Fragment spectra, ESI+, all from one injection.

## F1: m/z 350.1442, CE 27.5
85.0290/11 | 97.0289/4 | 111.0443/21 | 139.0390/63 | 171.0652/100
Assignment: [M+NH4]+ of C14H20O9; a weak lead is COc1ccc(O)c(OC2OC(CO)C(O)C(O)C2O)c1OC or something close to it. Class: Organooxygen compounds.
Assigned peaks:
- 85.0290 C4H5O2+
- 97.0289 C5H5O2+
- 111.0443 C6H7O2+
- 139.0390 C7H7O3+
- 171.0652 C8H11O4+
Chance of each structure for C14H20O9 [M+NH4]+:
- Koaburaside, COc1cc(OC2OC(CO)C(O)C(O)C2O)cc(OC)c1O, p=0.23
- Leonuriside A, COc1cc(O)cc(OC)c1OC1OC(CO)C(O)C(O)C1O, p=0.10
- COc1ccc(O)c(OC2OC(CO)C(O)C(O)C2O)c1OC, p=0.05
- something else, p=0.62

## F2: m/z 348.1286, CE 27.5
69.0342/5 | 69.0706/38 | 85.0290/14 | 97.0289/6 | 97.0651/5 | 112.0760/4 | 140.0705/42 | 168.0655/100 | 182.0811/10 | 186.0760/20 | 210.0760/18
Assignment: C14H22NO9+; most likely C14H21NO9 as [M+H]+. No structure assigned.
Assigned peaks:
- 69.0342 C4H5O+
- 69.0706 C5H9+
- 85.0290 C4H5O2+
- 97.0289 C5H5O2+
- 97.0651 C6H9O+
- 112.0760 C6H10NO+
- 140.0705 C7H10NO2+
- 168.0655 C8H10NO3+
- 182.0811 C9H12NO3+
- 186.0760 C8H12NO4+
- 210.0760 C10H12NO4+

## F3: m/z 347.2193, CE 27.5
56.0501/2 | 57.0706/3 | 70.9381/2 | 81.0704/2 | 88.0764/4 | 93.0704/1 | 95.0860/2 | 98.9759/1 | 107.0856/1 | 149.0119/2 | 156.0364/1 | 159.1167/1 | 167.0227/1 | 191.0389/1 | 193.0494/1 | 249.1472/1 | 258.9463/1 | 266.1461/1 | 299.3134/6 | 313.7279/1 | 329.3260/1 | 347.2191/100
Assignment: By mass alone: 107.0856 C8H11+, 95.0860 C7H11+, 93.0704 C7H9+, 81.0704 C6H9+, 56.0501 C3H6N+.

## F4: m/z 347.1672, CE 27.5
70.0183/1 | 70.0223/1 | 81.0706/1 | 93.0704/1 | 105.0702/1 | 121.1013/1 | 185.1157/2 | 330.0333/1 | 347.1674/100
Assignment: Ion formula probably C14H28NaO8+.
Assigned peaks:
- 81.0706 C6H9+
- 93.0704 C7H9+
- 105.0702 C8H9+
- 121.1013 C9H13+
- 185.1157 C8H18NaO3+
- 347.1674 C14H28NaO8+ (precursor)

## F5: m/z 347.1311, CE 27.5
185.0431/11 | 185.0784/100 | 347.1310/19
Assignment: Ion formula probably C13H24NaO9+.
Assigned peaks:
- 185.0431 C6H10NaO5+
- 185.0784 C7H14NaO4+
- 347.1310 C13H24NaO9+ (precursor)

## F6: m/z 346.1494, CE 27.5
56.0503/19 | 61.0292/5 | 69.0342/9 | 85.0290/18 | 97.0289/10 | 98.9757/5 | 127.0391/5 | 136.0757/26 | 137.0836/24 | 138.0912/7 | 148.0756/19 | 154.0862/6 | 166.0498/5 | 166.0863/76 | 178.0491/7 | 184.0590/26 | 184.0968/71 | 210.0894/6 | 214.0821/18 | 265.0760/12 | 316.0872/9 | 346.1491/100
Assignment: C15H24NO8+; most likely C15H23NO8 as [M+H]+. No structure assigned.
Assigned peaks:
- 56.0503 C3H6N+
- 61.0292 C2H5O2+
- 69.0342 C4H5O+
- 85.0290 C4H5O2+
- 97.0289 C5H5O2+
- 127.0391 C6H7O3+
- 136.0757 C8H10NO+
- 137.0836 C8H11NO+•
- 138.0912 C8H12NO+
- 148.0756 C9H10NO+
- 154.0862 C8H12NO2+
- 166.0498 C8H8NO3+
- 166.0863 C9H12NO2+
- 178.0491 C9H8NO3+
- 184.0968 C9H14NO3+
- 346.1491 C15H24NO8+ (precursor)

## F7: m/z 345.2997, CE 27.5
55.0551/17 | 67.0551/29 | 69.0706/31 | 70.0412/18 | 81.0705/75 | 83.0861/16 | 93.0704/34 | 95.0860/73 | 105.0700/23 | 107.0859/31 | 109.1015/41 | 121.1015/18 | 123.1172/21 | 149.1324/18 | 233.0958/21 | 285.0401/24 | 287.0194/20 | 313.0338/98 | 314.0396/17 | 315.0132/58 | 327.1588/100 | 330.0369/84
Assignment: C20H41O4+; most likely C20H40O4 as [M+H]+. No structure assigned.

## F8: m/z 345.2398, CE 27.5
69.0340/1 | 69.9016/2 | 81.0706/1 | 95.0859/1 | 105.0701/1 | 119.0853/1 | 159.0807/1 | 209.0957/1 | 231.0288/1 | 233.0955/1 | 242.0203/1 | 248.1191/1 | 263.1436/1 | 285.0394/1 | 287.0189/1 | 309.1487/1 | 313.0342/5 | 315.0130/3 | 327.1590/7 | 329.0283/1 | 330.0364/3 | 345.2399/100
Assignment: By mass alone: 119.0853 C9H11+, 105.0701 C8H9+, 95.0859 C7H11+, 69.0340 C4H5O+.

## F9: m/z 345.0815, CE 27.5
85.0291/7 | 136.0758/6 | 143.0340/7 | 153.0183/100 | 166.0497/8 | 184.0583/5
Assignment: Tentatively Theogallin, O=C(OC1CC(O)(C(=O)O)CC(O)C1O)c1cc(O)c(O)c(O)c1 (C14H16O10, [M+H]+). Class: Organooxygen compounds.
Assigned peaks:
- 85.0291 C4H5O2+
- 143.0340 C6H7O4+
- 153.0183 C7H5O4+
Chance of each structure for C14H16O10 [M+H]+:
- Theogallin, O=C(OC1CC(O)(C(=O)O)CC(O)C1O)c1cc(O)c(O)c(O)c1, p=0.68
- 4-O-Galloylquinic acid, O=C(OC1C(O)CC(O)(C(=O)O)CC1O)c1cc(O)c(O)c(O)c1, p=0.11
- O=C(OC1(C(=O)O)CC(O)C(O)C(O)C1)c1cc(O)c(O)c(O)c1, p=0.10
- O=C(O)C1(O)CC(O)C(O)C(O)(C(=O)c2cc(O)c(O)c(O)c2)C1, p=0.04
- something else, p=0.07

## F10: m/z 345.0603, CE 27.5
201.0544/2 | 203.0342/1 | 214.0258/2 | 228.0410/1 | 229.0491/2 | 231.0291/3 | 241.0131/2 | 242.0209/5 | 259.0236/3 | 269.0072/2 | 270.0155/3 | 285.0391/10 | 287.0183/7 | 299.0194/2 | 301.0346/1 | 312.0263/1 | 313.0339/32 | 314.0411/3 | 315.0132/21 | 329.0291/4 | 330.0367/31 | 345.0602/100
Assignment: [M+H]+ of C17H12O8; a weak lead is COc1cc2c(=O)oc3c(OC)c(O)cc4c(=O)oc(c1OC)c2c34 or something close to it.
Assigned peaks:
- 201.0544 C12H9O3+
- 203.0342 C11H7O4+
- 229.0491 C13H9O4+
- 231.0291 C12H7O5+
- 259.0236 C13H7O6+
- 285.0391 C15H9O6+
- 301.0346 C15H9O7+
- 313.0339 C16H9O7+
- 329.0291 C16H9O8+
- 330.0367 C16H10O8+•
- 345.0602 C17H13O8+ (precursor)
Chance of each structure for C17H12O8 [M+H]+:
- COc1cc2c(=O)oc3c(OC)c(O)cc4c(=O)oc(c1OC)c2c34, p=0.37
- COc1c(OC)c2oc(=O)c3cc(O)c(O)c4oc(=O)c(c1C)c2c43, p=0.13
- COc1cc2c(=O)oc3c(OC)c(OC)cc4c(=O)oc(c1O)c2c34, p=0.10
- COc1cc2oc(=O)c3c(OC)c(O)cc4oc(=O)c(c1OC)c2c43, p=0.03
- something else, p=0.37

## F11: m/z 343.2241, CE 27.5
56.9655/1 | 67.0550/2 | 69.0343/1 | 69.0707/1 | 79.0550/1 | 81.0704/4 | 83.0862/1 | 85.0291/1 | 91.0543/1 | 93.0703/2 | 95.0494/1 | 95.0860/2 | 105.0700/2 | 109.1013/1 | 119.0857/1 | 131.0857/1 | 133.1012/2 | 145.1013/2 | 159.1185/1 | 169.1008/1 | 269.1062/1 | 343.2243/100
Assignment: Ion formula probably C20H32NaO3+.
Assigned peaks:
- 67.0550 C5H7+
- 69.0343 C4H5O+
- 69.0707 C5H9+
- 79.0550 C6H7+
- 81.0704 C6H9+
- 83.0862 C6H11+
- 85.0291 C4H5O2+
- 91.0543 C7H7+
- 93.0703 C7H9+
- 95.0494 C6H7O+
- 95.0860 C7H11+
- 105.0700 C8H9+
- 109.1013 C8H13+
- 119.0857 C9H11+
- 131.0857 C10H11+
- 133.1012 C10H13+
- 145.1013 C11H13+
- 169.1008 C13H13+
- 343.2243 C20H32NaO3+ (precursor)

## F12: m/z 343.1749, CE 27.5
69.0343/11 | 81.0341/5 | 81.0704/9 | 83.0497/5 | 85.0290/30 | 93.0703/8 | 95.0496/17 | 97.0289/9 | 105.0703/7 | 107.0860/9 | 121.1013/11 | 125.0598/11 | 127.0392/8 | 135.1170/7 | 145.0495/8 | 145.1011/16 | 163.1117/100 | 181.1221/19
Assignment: C17H27O7+; most likely C17H26O7 as [M+H]+. No structure assigned.
Assigned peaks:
- 69.0343 C4H5O+
- 81.0341 C5H5O+
- 81.0704 C6H9+
- 83.0497 C5H7O+
- 85.0290 C4H5O2+
- 93.0703 C7H9+
- 95.0496 C6H7O+
- 97.0289 C5H5O2+
- 105.0703 C8H9+
- 107.0860 C8H11+
- 121.1013 C9H13+
- 125.0598 C7H9O2+
- 127.0392 C6H7O3+
- 135.1170 C10H15+
- 145.0495 C6H9O4+
- 145.1011 C11H13+
- 163.1117 C11H15O+
- 181.1221 C11H17O2+
Chance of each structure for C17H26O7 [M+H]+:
- Jasmolone glucoside, CCC=CCC1=C(C)C(OC2OC(CO)C(O)C(O)C2O)CC1=O, p=0.13
- something else, p=0.87

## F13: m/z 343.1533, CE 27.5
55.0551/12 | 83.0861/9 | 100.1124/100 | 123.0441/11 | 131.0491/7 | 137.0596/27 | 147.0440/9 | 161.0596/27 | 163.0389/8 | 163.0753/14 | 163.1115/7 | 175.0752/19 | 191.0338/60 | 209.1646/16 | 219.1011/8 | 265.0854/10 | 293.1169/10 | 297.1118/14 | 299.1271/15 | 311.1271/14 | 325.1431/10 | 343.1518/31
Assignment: Neutral losses: H2O to 325.1431, CH4O to 311.1271, C2H6O to 297.1118. By mass alone: 163.1115 C11H15O+, 123.0441 C7H7O2+, 100.1124 C6H14N+, 83.0861 C6H11+.

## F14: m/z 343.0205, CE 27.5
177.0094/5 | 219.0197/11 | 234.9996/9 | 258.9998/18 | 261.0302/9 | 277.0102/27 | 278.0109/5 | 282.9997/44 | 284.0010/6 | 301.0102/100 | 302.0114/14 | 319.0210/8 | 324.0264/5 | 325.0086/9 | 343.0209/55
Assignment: Likely metal adduct ion.

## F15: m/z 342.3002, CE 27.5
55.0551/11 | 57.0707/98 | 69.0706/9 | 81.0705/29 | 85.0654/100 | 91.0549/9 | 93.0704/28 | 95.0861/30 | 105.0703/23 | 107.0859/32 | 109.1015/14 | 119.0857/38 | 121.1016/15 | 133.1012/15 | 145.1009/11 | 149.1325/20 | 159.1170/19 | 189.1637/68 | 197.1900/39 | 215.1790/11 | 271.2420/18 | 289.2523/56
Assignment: Ion formula probably C20H40NO3+.
Assigned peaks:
- 55.0551 C4H7+
- 57.0707 C4H9+
- 69.0706 C5H9+
- 81.0705 C6H9+
- 85.0654 C5H9O+
- 91.0549 C7H7+
- 93.0704 C7H9+
- 95.0861 C7H11+
- 105.0703 C8H9+
- 107.0859 C8H11+
- 109.1015 C8H13+
- 119.0857 C9H11+
- 121.1016 C9H13+
- 133.1012 C10H13+
- 145.1009 C11H13+
- 149.1325 C11H17+
- 159.1170 C12H15+
- 197.1900 C13H25O+
- 271.2420 C20H31+
- 289.2523 C20H33O+

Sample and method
Study organism: Vernicia fordii
Acquired on: Q Exactive
Data set: Reference metabolome of Vernicia fordii, several tissues, redundant spectra removed
